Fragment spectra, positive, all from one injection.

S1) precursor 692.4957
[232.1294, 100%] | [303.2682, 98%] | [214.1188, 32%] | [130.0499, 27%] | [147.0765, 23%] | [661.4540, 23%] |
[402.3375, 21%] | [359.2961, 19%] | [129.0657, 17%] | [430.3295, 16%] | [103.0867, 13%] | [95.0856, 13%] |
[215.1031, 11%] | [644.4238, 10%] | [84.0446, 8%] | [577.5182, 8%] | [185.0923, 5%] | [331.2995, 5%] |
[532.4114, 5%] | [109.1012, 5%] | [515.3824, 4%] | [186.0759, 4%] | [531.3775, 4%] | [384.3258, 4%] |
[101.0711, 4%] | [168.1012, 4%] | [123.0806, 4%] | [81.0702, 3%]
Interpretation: Losses from the precursor: CH5N to 661.4540. Fragments with one fitting formula: 147.0765 C5H11N2O3+, 130.0499 C5H8NO3+, 129.0657 C5H9N2O2+, 103.0867 C4H11N2O+, 95.0856 C7H11+, 84.0446 C4H6NO+. Tentative formulas, best first: C37H66N5O7+, score 0.20. tR 17.5 min.

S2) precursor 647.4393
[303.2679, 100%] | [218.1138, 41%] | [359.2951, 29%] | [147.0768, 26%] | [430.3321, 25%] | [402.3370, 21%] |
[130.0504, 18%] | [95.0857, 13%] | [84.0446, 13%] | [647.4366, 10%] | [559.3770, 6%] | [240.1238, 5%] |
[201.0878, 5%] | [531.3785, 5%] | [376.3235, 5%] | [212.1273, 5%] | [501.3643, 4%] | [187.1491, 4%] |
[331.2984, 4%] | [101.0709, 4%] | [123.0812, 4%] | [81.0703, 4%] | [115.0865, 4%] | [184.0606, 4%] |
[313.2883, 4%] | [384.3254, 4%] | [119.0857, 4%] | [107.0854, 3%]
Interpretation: Fragments with one fitting formula: 147.0768 C5H11N2O3+, 130.0504 C5H8NO3+, 95.0857 C7H11+, 84.0446 C4H6NO+. Tentative formulas, best first: C35H59N4O7+, score 0.10. tR 17.5 min.

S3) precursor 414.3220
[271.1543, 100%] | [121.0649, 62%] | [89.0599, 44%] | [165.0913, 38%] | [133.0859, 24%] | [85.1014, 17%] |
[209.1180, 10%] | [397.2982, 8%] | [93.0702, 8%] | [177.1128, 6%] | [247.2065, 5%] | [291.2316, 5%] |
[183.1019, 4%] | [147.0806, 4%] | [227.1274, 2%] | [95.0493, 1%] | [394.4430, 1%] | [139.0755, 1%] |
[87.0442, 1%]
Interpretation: C23H44NO5+; most likely C23H40O5 as [M+NH4]+. No structure assigned. tR 17.5 min.
Peaks: 271.1543 C14H23O5+ | 209.1180 C12H17O3+ | 165.0913 C10H13O2+ | 121.0649 C8H9O+ | 93.0702 C7H9+ | 85.1014 C6H13+
Ranked candidates for C23H40O5 [M+NH4]+: CCCCCCC(C)(C)c1ccc(OCCOCCOCCOCCO)cc1 (0.30) | other (0.70)

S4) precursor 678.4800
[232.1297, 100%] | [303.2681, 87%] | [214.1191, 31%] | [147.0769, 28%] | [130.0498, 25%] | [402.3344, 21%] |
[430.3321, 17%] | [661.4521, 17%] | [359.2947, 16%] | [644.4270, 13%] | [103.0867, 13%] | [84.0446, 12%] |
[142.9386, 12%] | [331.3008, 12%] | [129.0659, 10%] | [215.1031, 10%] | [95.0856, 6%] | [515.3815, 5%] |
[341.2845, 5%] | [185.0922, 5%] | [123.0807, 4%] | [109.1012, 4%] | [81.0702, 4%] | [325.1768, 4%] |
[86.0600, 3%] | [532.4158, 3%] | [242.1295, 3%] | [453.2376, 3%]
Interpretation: Ion formula probably C35H68NO11+. This scan alone may not settle the call. tR 17.5 min.
Peaks: 661.4521 C35H65O11+ | 359.2947 C24H39O2+ | 341.2845 C24H37O+ | 331.3008 C23H39O+ | 303.2681 C21H35O+ | 123.0807 C8H11O+ | 109.1012 C8H13+ | 95.0856 C7H11+

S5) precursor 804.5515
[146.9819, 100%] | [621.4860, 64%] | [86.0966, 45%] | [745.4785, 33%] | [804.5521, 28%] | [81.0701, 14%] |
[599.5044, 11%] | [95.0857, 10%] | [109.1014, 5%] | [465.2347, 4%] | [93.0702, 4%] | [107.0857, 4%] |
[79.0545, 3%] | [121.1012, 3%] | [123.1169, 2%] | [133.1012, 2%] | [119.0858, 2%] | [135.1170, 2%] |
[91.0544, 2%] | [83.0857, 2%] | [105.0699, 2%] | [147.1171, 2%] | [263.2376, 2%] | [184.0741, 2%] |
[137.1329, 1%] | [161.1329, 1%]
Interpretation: A weak lead: PC 36:4, C44H80NO8P, [M+Na]+. tR 17.6 min.
Peaks: 804.5521 precursor | 745.4785 C41H71NaO8P+ | 146.9819 C2H5NaO4P+ | 109.1014 C8H13+ | 95.0857 C7H11+ | 93.0702 C7H9+ | 86.0966 C5H12N+ | 81.0701 C6H9+

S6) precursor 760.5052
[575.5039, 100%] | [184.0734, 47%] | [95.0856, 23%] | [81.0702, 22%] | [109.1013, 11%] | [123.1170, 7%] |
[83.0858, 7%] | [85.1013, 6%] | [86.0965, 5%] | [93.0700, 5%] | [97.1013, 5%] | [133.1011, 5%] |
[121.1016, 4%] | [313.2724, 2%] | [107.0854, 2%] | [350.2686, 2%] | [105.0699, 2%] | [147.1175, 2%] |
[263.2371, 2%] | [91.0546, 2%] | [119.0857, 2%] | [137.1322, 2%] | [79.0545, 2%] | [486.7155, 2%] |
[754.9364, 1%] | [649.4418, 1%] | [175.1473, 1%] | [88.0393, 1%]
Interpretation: Fragments with one fitting formula: 123.1170 C9H15+, 109.1013 C8H13+, 95.0856 C7H11+, 86.0965 C5H12N+, 85.1013 C6H13+, 83.0858 C6H11+, 81.0702 C6H9+. tR 17.6 min.

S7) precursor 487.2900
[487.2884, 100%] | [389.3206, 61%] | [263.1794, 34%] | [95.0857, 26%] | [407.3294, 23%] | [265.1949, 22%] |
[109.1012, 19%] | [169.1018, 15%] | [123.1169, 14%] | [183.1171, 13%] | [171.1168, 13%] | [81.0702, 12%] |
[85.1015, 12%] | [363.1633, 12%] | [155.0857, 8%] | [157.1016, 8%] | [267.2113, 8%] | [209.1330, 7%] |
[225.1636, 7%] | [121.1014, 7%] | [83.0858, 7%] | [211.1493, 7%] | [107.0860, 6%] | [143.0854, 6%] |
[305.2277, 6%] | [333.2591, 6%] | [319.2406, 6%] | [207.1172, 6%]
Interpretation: Fragments with one fitting formula: 171.1168 C13H15+, 169.1018 C13H13+, 157.1016 C12H13+, 155.0857 C12H11+, 143.0854 C11H11+, 123.1169 C9H15+, 121.1014 C9H13+, 109.1012 C8H13+, 107.0860 C8H11+, 95.0857 C7H11+, 85.1015 C6H13+, 83.0858 C6H11+, 81.0702 C6H9+. tR 17.7 min.

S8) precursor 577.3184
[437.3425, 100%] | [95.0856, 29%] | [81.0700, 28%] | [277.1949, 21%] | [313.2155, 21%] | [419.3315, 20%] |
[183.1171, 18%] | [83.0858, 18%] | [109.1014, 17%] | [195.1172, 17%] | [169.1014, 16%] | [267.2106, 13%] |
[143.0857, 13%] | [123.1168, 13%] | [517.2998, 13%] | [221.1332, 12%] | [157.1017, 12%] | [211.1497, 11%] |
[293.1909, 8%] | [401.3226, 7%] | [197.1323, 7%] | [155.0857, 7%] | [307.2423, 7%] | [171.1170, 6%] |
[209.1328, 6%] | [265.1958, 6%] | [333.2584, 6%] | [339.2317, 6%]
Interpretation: Fragments with one fitting formula: 171.1170 C13H15+, 169.1014 C13H13+, 157.1017 C12H13+, 155.0857 C12H11+, 143.0857 C11H11+, 123.1168 C9H15+, 109.1014 C8H13+, 95.0856 C7H11+, 83.0858 C6H11+, 81.0700 C6H9+. Tentative formulas, best first: C35H45O7+, score 0.16. tR 17.6 min.

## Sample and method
Species: Fusarium culmorum
MS platform: Q-Exactive
Preparation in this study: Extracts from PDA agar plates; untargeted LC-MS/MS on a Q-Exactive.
Sample: medium: PDA agar; treatment: monoculture
Title: Fusarium - Serratia Interaction
